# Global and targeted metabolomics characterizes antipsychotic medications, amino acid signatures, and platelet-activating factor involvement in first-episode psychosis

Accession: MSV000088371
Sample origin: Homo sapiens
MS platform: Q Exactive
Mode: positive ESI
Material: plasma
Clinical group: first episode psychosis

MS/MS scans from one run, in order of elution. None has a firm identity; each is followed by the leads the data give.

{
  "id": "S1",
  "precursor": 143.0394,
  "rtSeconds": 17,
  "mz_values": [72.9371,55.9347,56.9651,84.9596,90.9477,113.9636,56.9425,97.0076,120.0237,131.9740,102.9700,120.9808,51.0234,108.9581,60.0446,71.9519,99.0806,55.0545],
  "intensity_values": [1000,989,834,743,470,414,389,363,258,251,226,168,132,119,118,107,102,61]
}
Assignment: Small ions: 51.0234 C4H3+.

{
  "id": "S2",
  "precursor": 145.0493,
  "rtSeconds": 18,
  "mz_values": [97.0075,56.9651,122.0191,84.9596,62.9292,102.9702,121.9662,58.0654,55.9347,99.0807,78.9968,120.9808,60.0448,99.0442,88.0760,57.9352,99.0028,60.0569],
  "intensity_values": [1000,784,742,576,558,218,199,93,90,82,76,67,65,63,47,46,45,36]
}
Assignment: Best ion formula, uncertain: C6H9O4+. This spectrum alone may not be enough to confirm it. Some main peaks are unassigned, so the spectrum may be mixed.

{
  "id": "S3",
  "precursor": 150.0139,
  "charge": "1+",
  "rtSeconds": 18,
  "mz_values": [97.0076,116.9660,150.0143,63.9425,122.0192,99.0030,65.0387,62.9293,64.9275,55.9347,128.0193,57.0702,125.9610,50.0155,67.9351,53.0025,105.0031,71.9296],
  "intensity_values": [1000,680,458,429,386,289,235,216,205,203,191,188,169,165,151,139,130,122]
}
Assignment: Mass differences fit CO to 122.0192.

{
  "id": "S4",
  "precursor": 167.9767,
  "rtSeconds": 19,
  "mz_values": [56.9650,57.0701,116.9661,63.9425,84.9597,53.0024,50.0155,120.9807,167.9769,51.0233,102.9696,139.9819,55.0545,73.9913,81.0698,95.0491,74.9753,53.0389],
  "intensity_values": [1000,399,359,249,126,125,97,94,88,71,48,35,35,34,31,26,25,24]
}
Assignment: Reads as inorganic or metal-containing ion. Confidence 0.80.

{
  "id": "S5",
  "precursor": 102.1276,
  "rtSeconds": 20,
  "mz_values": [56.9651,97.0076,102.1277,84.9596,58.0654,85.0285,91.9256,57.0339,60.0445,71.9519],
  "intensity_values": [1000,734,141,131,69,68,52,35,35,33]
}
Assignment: Best ion formula, uncertain: C6H16N+. Some main peaks are unassigned, so the spectrum may be mixed.

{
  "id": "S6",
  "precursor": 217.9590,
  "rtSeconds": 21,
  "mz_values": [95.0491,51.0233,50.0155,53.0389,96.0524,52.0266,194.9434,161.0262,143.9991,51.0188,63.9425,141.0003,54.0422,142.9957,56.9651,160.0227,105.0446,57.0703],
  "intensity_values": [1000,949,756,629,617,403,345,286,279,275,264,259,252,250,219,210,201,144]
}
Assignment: Unassigned.

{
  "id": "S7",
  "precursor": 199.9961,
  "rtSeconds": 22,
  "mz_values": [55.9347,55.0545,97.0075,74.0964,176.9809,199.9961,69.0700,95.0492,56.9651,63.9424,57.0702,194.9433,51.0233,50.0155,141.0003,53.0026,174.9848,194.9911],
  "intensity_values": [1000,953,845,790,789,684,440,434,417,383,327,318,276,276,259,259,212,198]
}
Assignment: No confident match or formula.

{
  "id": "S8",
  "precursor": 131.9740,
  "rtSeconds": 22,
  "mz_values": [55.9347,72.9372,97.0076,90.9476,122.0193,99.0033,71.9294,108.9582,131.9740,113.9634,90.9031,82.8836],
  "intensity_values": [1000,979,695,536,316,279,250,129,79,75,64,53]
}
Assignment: Reads as inorganic or metal-containing ion. Confidence 0.80.

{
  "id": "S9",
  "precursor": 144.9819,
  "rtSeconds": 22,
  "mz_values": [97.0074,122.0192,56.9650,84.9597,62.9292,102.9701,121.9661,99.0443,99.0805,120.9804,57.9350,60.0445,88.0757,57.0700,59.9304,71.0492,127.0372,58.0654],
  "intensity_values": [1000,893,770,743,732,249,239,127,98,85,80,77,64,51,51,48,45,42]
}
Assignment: Reads as inorganic or metal-containing ion. This scan alone may not settle the call. Confidence 0.78.

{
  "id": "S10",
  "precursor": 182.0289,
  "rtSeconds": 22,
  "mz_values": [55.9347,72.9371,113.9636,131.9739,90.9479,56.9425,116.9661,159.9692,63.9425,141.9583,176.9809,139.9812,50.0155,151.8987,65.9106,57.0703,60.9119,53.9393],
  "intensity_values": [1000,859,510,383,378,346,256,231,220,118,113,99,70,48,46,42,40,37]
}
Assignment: Reads as inorganic or metal-containing ion. Confidence 0.80.

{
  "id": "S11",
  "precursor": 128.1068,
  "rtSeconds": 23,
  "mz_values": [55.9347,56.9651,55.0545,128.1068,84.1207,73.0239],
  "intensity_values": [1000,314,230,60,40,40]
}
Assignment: The ion is C7H14NO+. Some main peaks are unassigned, so the spectrum may be mixed.

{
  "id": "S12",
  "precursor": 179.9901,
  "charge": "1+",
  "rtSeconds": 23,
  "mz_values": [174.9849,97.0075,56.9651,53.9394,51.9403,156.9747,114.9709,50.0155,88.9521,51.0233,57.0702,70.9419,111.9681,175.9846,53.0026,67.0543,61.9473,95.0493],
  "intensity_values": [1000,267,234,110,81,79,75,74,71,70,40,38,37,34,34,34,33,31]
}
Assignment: Reads as inorganic or metal-containing ion. Confidence 0.80.

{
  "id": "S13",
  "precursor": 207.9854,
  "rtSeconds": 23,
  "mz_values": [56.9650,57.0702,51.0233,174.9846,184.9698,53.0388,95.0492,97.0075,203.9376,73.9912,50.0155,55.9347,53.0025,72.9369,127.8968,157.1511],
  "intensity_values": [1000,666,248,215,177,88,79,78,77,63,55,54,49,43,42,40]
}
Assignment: Unknown.

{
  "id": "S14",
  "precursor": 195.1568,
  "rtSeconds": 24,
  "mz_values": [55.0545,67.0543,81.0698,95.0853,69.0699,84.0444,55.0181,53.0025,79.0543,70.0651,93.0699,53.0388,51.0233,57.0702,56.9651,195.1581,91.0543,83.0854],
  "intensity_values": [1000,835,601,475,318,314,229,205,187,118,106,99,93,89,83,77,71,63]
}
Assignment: Best ion formula, uncertain: C12H20NO+. The selected precursor is its M+1 isotope peak. Confidence 0.75.

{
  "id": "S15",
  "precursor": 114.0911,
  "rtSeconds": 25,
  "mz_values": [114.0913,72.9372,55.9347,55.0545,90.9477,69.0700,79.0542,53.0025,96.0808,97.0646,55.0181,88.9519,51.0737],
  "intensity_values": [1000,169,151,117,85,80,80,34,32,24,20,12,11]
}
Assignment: C6H12NO+; most likely C6H11NO as [M+H]+. No structure assigned.
